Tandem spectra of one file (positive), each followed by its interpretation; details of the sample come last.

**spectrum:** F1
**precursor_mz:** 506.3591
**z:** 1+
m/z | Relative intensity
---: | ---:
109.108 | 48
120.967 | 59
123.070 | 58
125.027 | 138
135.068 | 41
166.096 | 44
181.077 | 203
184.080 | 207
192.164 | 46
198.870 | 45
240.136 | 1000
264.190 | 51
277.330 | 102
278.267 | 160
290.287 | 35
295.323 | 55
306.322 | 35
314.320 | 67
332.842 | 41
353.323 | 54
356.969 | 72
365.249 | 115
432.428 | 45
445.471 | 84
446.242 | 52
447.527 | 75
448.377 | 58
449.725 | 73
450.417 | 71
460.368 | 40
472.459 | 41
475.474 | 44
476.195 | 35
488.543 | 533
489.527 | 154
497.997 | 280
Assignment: A weak lead: LPC 18:0, C26H54NO7P, [M+H-H2O]+. Retention time: 22.1 min.

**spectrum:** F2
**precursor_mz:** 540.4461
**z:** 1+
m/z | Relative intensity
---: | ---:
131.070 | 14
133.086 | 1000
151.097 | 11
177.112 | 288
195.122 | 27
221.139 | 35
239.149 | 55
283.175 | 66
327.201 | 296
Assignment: Tentatively CCCCCCCCCCCCCCOCCOCCOCCOCCOCCOCCOCCO or a related isomer (C28H58O8, [M+NH4]+). Class: Organooxygen compounds. Estimated probability 0.51. Retention time: 22.2 min.
Structure candidates for C28H58O8 [M+NH4]+, most likely first: CCCCCCCCCCCCCCOCCOCCOCCOCCOCCOCCOCCO (0.51); CCCCCCCCCCCCC(C)OCCOCCOCCOCCOCCOCCOCCO (in silico) (0.03); none of these (0.46)
Assigned peaks: m/z 239.149 C10H23O6+; m/z 283.175 C12H27O7+; m/z 327.201 C14H31O8+

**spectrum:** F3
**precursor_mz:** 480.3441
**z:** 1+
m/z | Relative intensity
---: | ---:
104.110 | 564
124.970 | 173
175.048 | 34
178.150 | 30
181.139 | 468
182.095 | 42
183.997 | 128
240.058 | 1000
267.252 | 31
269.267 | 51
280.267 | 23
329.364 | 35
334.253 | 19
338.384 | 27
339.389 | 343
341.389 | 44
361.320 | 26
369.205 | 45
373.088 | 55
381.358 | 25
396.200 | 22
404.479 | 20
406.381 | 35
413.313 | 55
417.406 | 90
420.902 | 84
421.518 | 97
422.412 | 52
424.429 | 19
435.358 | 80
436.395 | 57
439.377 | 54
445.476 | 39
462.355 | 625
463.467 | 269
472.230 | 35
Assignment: Ion formula probably C24H51NO6P+. Retention time: 22.2 min.

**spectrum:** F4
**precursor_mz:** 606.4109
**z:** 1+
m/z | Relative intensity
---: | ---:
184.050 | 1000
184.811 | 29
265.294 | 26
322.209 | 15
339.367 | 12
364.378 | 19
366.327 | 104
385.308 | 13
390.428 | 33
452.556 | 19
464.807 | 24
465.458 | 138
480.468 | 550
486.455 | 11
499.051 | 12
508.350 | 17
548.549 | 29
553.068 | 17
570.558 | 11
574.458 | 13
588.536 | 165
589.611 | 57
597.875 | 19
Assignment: Ion formula probably C31H61NO8P+. This scan alone may not settle the call. Estimated probability 0.73. Retention time: 22.4 min.

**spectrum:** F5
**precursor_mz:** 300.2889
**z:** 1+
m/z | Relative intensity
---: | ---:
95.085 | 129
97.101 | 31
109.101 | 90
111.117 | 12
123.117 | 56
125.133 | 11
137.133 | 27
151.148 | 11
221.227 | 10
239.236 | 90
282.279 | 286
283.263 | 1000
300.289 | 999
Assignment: Likely Palmitoylethanolamide, CCCCCCCCCCCCCCCC(=O)NCCO or a close isomer (C18H37NO2, [M+H]+). Estimated probability 0.75. Retention time: 22.5 min.
Structure candidates for C18H37NO2 [M+H]+, most likely first: Palmitoylethanolamide, CCCCCCCCCCCCCCCC(=O)NCCO (0.75); 2-aminoethyl hexadecanoate, CCCCCCCCCCCCCCCC(=O)OCCN (0.04); none of these (0.21)
Assigned peaks: m/z 95.085 C7H11+; m/z 109.101 C8H13+ loss of C10H25NO2; m/z 123.117 C9H15+ loss of C9H23NO2; m/z 239.236 C16H31O+ loss of C2H7NO; m/z 282.279 C18H36NO+ loss of H2O; m/z 283.263 C18H35O2+ loss of NH3; m/z 300.289 precursor

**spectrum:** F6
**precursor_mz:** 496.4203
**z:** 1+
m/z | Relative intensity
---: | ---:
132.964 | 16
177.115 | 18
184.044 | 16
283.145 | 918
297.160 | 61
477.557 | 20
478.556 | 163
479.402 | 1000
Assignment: Composition C26H58NO7+; not identified further. This scan alone may not settle the call. Much of the strong signal is not assigned to this ion. Retention time: 22.5 min.

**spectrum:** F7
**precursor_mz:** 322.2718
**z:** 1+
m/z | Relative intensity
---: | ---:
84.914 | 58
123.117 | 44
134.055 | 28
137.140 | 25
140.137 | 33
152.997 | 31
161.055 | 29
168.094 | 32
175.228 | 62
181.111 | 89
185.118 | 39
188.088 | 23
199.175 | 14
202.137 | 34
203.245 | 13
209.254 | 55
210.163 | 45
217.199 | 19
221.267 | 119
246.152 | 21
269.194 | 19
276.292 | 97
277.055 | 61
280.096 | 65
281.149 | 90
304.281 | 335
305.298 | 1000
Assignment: Ion formula probably C20H36NO2+. This scan alone may not settle the call. Much of the strong signal is not assigned to this ion. Retention time: 22.6 min.

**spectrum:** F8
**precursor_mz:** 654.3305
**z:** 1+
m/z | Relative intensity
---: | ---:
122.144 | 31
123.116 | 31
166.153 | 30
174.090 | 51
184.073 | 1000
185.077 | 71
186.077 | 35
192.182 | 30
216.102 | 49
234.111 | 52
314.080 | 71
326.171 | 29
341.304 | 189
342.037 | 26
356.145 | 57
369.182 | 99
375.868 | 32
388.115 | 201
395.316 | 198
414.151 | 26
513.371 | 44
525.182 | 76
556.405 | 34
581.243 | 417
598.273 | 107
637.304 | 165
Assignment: Ion formula probably C33H54NO8P2+. The call may need more than this one scan. Estimated probability 0.61. Retention time: 22.7 min.
Assigned peaks: m/z 184.073 C5H15NO4P+; m/z 216.102 C13H14NO2+; m/z 234.111 C13H16NO3+; m/z 314.080 C20H12NO3+; m/z 341.304 C21H41O3+; m/z 369.182 C19H30O5P+; m/z 395.316 C24H43O4+; m/z 525.182 C25H35O8P2+ loss of C8H19N; m/z 581.243 C29H43O8P2+ loss of C4H11N; m/z 637.304 C33H51O8P2+ loss of NH3

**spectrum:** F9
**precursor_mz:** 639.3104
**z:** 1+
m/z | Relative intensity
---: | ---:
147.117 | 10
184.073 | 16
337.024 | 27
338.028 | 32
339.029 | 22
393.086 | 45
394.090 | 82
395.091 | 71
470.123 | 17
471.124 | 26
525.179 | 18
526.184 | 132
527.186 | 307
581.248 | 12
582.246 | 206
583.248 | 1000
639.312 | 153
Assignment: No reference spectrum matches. Tentative formulas, best first: C31H47N2O12+ (score 0.15, explains 71%); C34H48NaO10+ (score 0.10, explains 72%). Mass differences fit C4H8 to 583.248. Retention time: 22.7 min.

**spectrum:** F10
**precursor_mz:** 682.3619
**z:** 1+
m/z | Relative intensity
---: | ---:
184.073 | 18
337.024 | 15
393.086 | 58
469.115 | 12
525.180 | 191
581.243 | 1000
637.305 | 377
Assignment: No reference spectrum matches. Tentative formulas, best first: C31H56NO15+ (score 0.64, explains 96%); C35H56NO10S+ (score 0.11, explains 100%). If C31H56NO15+: fragments: 637.305 C29H49O15+, 581.243 C25H41O15+, 525.180 C21H33O15+, 393.086 C11H21O15+. Mass differences fit C2H7N to 637.305. Retention time: 22.8 min.

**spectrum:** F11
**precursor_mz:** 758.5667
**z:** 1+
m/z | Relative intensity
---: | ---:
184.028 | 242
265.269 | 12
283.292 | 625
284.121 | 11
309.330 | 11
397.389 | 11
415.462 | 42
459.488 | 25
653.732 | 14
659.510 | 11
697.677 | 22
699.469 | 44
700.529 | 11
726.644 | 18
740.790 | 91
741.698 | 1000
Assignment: Ion formula probably C42H81NO8P+. Much of the strong signal is not assigned to this ion. Retention time: 23.1 min.

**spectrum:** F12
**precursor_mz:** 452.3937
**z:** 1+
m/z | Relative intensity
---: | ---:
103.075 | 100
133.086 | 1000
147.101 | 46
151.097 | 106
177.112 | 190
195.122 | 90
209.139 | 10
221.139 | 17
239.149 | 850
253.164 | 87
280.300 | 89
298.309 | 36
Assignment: Tentatively CCCCCCCCCCCCCCOCCOCCOCCOCCOCCO or a related isomer (C24H50O6, [M+NH4]+). Class: Organooxygen compounds. Estimated probability 0.55. Retention time: 23.2 min.
Structure candidates for C24H50O6 [M+NH4]+, most likely first: CCCCCCCCCCCCCCOCCOCCOCCOCCOCCO (0.55); none of these (0.45)
Assigned peaks: m/z 103.075 C5H11O2+; m/z 147.101 C7H15O3+; m/z 151.097 C6H15O4+; m/z 195.122 C8H19O5+; m/z 239.149 C10H23O6+; m/z 253.164 C11H25O6+ loss of C13H29N

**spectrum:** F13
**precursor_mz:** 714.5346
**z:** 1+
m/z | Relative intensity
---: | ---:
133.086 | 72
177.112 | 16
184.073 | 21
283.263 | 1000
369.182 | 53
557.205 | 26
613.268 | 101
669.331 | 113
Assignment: Likely CCCCCCCCCCCCCCCC(=O)OCCOCCOCCOCCOCCOCCOCCOCCOCCOCCO or a close isomer (C36H72O12, [M+NH4]+). Estimated probability 0.70. Retention time: 23.4 min.
Structure candidates for C36H72O12 [M+NH4]+, most likely first: CCCCCCCCCCCCCCCC(=O)OCCOCCOCCOCCOCCOCCOCCOCCOCCOCCO (0.70); none of these (0.30)
Assigned peaks: m/z 133.086 C6H13O3+; m/z 283.263 C18H35O2+

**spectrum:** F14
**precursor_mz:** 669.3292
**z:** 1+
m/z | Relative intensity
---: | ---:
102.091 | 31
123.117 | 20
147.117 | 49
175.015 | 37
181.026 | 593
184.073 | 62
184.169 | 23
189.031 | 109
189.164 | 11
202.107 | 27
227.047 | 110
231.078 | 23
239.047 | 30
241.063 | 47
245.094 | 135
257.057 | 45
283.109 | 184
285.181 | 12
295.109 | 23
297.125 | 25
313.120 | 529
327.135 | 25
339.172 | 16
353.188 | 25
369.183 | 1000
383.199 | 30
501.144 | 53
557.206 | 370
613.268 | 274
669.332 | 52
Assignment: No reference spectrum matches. Tentative formulas, best first: C41H46N2NaO5+ (score 0.17, explains 100%). Mass differences fit C4H8 to 613.268. Retention time: 23.5 min.

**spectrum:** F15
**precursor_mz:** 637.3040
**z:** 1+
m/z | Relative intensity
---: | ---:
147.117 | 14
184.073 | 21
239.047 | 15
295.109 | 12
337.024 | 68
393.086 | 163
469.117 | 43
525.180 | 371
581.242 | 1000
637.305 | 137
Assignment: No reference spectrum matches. Tentative formulas, best first: C27H50NaO15+ (score 0.40, explains 100%). Mass differences fit C4H8 to 581.242. Retention time: 23.7 min.

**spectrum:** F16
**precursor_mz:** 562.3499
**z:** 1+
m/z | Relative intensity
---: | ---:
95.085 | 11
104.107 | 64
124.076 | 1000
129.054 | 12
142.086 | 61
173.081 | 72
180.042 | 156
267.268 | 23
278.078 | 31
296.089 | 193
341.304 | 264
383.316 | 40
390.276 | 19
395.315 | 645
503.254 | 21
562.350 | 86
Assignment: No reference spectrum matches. Tentative formulas, best first: C28H53NO8P+ (score 0.28, explains 97%). By mass alone: 142.086 C7H12NO2+, 124.076 C7H10NO+, 104.107 C5H14NO+. Retention time: 24.0 min.

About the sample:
Sample origin: Papio anubis
Mass spectrometer: LTQ Orbitrap Velos (Thermo Scientific)
Material: fetal cardiac tissue
Title: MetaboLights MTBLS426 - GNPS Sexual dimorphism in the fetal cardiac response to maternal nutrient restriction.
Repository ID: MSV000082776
